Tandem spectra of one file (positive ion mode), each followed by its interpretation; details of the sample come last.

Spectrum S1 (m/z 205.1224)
strong (>30%): 109.0649 [C7H9O+ loss of C6H8O] 159.1170 [C12H15+ loss of CH2O2] 187.0753 187.1117 [C13H15O+ loss of H2O] 205.1192
medium (5-30%): 91.0543 [C7H7+] 95.0493 [C6H7O+] 105.0700 [C8H9+] 119.0857 [C9H11+ loss of C4H6O2] 131.0856 [C10H11+ loss of C3H6O2] 145.1013 [C11H13+ loss of C2H4O2] 147.1169 [C11H15+ loss of C2H2O2] 149.0598 [C9H9O2+ loss of C4H8] 159.0805 [C11H11O+ loss of C2H6O] 163.1119 [C11H15O+ loss of C2H2O] 177.0909 [C11H13O2+ loss of C2H4] 177.1270 [C12H17O+ loss of CO] 191.0704
Call: The ion is C13H17O2+. Confidence 1.00. RT = 434 s

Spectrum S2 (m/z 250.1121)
strong (>30%): 182.0496 [C6H8N5S+ loss of C5H8] 250.1122 [C11H16N5S+ (precursor)]
medium (5-30%): 189.0243 194.0496 [C7H8N5S+ loss of C4H8] 204.0478 218.0272
weak (<5%): 105.0700 [C8H9+] 134.0462 205.0860
Call: [M+H]+ of C11H15N5S; best candidate, uncertain: N-(3-methylbut-2-enyl)-2-methylsulfanyl-7H-purin-6-amine, CSc1nc(NCC=C(C)C)c2[nH]cnc2n1. Confidence 0.60. RT = 433 s.
Ranked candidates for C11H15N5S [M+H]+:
N-(3-methylbut-2-enyl)-2-methylsulfanyl-7H-purin-6-amine, CSc1nc(NCC=C(C)C)c2[nH]cnc2n1 (60%)
something else (40%)

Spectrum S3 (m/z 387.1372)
strong (>30%): 105.0336 [C7H5O+] 148.0757 [C9H10NO+] 176.0530 [C10H10NS+]
medium (5-30%): 95.0493 [C6H7O+] 122.0602 [C7H8NO+] 146.0602 [C9H8NO+] 174.0549 [C10H8NO2+] 205.0318 [C11H9O2S+] 217.0979 [C12H13N2O2+] 280.0794 [C17H14NOS+] 298.0898 [C17H16NO2S+ loss of C3H7NO2] 326.0842 [C18H16NO3S+ loss of C2H7NO]
weak (<5%): 89.0598 107.0858 119.0856 123.0805 [C8H11O+] 263.1066 387.1407 [C20H23N2O4S+ (precursor)]
Call: C20H23N2O4S+; most likely C20H22N2O4S as [M+H]+. No structure assigned. Confidence 0.87. RT = 429 s

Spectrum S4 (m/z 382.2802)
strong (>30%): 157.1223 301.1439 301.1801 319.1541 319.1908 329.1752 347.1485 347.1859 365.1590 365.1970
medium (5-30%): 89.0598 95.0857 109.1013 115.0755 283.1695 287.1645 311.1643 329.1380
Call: Tentative composition C18H40NO7+. This ion alone may not settle the call. Much of the strong signal is not assigned to this ion. RT = 425 s

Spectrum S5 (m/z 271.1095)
strong (>30%): 215.0468 [C9H12O4P+ loss of C4H8] 271.1095 [C13H20O4P+ (precursor)]
medium (5-30%): 187.0156 [C7H8O4P+ loss of C6H12]
weak (<5%): 117.0699 [C9H9+]
Call: C13H20O4P+; most likely C13H19O4P as [M+H]+. No structure assigned. Confidence 0.86. RT = 428 s

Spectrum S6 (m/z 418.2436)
strong (>30%): 295.1542
medium (5-30%): 99.0441 [C5H7O2+] 101.0598 [C5H9O2+] 111.0441 [C6H7O2+] 129.0547 [C6H9O3+] 147.0653 [C6H11O4+] 159.1169 [C12H15+] 183.1018 [C10H15O3+] 189.1274 [C13H17O+] 201.1121 [C10H17O4+] 205.1224 [C13H17O2+] 253.1435 [C14H21O4+] 401.2175 [C20H33O8+ loss of NH3]
weak (<5%): 161.1326 [C12H17+] 163.1119 [C11H15O+] 177.1275 [C12H17O+] 233.1171 251.1278
Call: The ion is C20H36NO8+. Confidence 0.98. RT = 422 s

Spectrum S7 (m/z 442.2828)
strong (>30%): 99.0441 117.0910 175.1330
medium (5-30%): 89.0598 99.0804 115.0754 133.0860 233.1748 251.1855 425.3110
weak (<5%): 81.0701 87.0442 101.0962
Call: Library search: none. Formula: undetermined. Fragments with one fitting formula: 133.0860 C6H13O3+, 117.0910 C6H13O2+, 115.0754 C6H11O2+, 99.0804 C6H11O+, 99.0441 C5H7O2+, 89.0598 C4H9O2+. RT = 434 s

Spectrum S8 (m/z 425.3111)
strong (>30%): 117.0911 [C6H13O2+]
medium (5-30%): 81.0700 [C6H9+] 93.0701 [C7H9+] 95.0492 [C6H7O+] 95.0857 [C7H11+] 99.0440 [C5H7O2+] 107.0856 [C8H11+] 109.0649 [C7H9O+] 109.1013 [C8H13+] 115.0755 [C6H11O2+] 119.0854 [C9H11+] 123.0806 [C8H11O+] 133.1010 [C10H13+] 145.1014 [C11H13+] 159.1170 [C12H15+] 175.1333 [C9H19O3+] 372.1895 390.2040
Call: [M+H]+ of C21H44O8; probably PPG (7), CC(O)COC(C)COC(C)COC(C)COC(C)COC(C)COC(C)CO or a near isomer. Class: Organooxygen compounds. Confidence 0.78. RT = 431 s.
Ranked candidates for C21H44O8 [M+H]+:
PPG (7), CC(O)COC(C)COC(C)COC(C)COC(C)COC(C)COC(C)CO (29%)
CC(O)COCC(C)OCC(C)OCC(C)OCC(C)OCC(C)OCC(C)O (5%)
OCCCOCCCOCCCOCCCOCCCOCCCOCCCO (4%)
something else (62%)

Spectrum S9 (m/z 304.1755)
strong (>30%): 120.0477 120.0558 223.1694 231.1495 259.1445
medium (5-30%): 86.0965 95.0491 [C6H7O+] 95.0854 [C7H11+] 97.0649 [C6H9O+] 107.0857 [C8H11+] 109.1014 [C8H13+] 121.1012 [C9H13+] 139.1118 [C9H15O+] 149.0962 [C10H13O+] 185.1173 [C10H17O3+] 251.1648 286.1508 287.1370
Call: The ion is C14H26NO6+. A better scan would help confirm this. Confidence 0.98. RT = 424 s

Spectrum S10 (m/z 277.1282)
strong (>30%): 156.0738 157.0496 [C7H9O4+] 260.1210
medium (5-30%): 87.0441 [C4H7O2+] 88.0474 105.0183 [C3H5O4+] 129.0182 [C5H5O4+] 133.0495 [C5H9O4+] 155.0703 [C8H11O3+] 173.0811 [C8H13O4+] 174.0843 242.1104
weak (<5%): 115.0389 139.0025 203.0911
Call: [M+H]+ of C12H20O7; best candidate, uncertain: Triethyl citrate, CCOC(=O)CC(O)(CC(=O)OCC)C(=O)OCC. A better scan would help confirm this. Confidence 0.58. RT = 421 s.
Ranked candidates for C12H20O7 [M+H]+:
Triethyl citrate, CCOC(=O)CC(O)(CC(=O)OCC)C(=O)OCC (58%)
something else (42%)

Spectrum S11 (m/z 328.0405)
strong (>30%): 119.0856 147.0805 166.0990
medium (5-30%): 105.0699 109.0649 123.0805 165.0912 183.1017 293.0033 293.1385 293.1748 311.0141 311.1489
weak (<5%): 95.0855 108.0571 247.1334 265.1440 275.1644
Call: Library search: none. Candidate ion formulas, none certain: C14H15ClNO4S+ 0.38. Fragments with one fitting formula: 123.0805 C8H11O+, 119.0856 C9H11+, 109.0649 C7H9O+, 105.0699 C8H9+. RT = 422 s

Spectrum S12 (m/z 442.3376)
strong (>30%): 117.0911 [C6H13O2+] 175.1330 [C9H19O3+]
medium (5-30%): 115.0755 [C6H11O2+] 233.1748 [C12H25O4+] 251.1852 [C12H27O5+] 425.3106 [C21H45O8+ loss of NH3]
weak (<5%): 99.0442 [C5H7O2+] 99.0806 [C6H11O+] 101.0961
Call: Likely PPG (7), CC(O)COC(C)COC(C)COC(C)COC(C)COC(C)COC(C)CO (C21H44O8, [M+NH4]+). Class: Organooxygen compounds. Confidence 0.74. RT = 425 s.
Ranked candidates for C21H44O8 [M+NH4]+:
PPG (7), CC(O)COC(C)COC(C)COC(C)COC(C)COC(C)COC(C)CO (74%)
CC(O)COCC(C)OCC(C)OCC(C)OCC(C)OCC(C)OCC(C)O (4%)
something else (22%)

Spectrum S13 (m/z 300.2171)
strong (>30%): 111.0441 [C6H7O2+] 121.1012 [C9H13+] 159.1171 [C12H15+] 201.1274 [C14H17O+ loss of C2H13NO3] 205.1223 [C13H17O2+ loss of C3H13NO2] 219.1382 [C14H19O2+ loss of C2H11NO2] 237.1488 [C14H21O3+ loss of C2H9NO] 247.1334 265.1440 283.1535
medium (5-30%): 81.0701 [C6H9+] 95.0857 [C7H11+] 99.0441 [C5H7O2+] 107.0857 [C8H11+] 119.0858 [C9H11+] 223.1331 [C13H19O3+ loss of C3H11NO] 247.1703 [C16H23O2+ loss of 2 H2O + NH3] 265.1796 [C16H25O3+ loss of H2O + NH3]
Call: C16H30NO4+; most likely C16H26O4 as [M+NH4]+. No structure assigned. Confidence 0.84. RT = 427 s

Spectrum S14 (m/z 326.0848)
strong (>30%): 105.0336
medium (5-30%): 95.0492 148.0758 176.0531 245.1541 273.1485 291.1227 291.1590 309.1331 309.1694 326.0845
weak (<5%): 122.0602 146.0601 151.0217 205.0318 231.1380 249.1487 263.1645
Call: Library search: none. Candidate ion formulas, none certain: C18H16NO3S+ 0.73; C12H17NNaO8+ 0.09. If right, neutral C18H15NO3S, [M+H]+. Assuming C18H16NO3S+: fragments: 205.0318 C11H9O2S+, 176.0531 C10H10NS+, 148.0758 C9H10NO+, 122.0602 C7H8NO+, 105.0336 C7H5O+, 95.0492 C6H7O+. RT = 426 s

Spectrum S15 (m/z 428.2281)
strong (>30%): 99.0442 [C5H7O2+] 107.0856 [C8H11+] 119.0857 [C9H11+] 157.1012 [C12H13+] 171.1167 [C13H15+] 181.1014 [C14H13+] 199.1120 [C14H15O+] 217.1224 [C14H17O2+] 227.1073 [C15H15O2+] 245.1173 329.1748 [C20H25O4+ loss of CH9NO4] 333.1694 [C19H25O5+ loss of C2H9NO3] 347.1858 [C20H27O5+ loss of CH7NO3] 357.1686 375.1801 [C21H27O6+ loss of 2 H2O + NH3] 393.1518 393.1933 411.2099
Call: C21H34NO8+; most likely C21H30O8 as [M+NH4]+. No structure assigned. Class: Prenol lipids. Confidence 0.98. RT = 424 s

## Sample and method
Source given for the study: environmental samples
Acquired on: Q Exactive
Study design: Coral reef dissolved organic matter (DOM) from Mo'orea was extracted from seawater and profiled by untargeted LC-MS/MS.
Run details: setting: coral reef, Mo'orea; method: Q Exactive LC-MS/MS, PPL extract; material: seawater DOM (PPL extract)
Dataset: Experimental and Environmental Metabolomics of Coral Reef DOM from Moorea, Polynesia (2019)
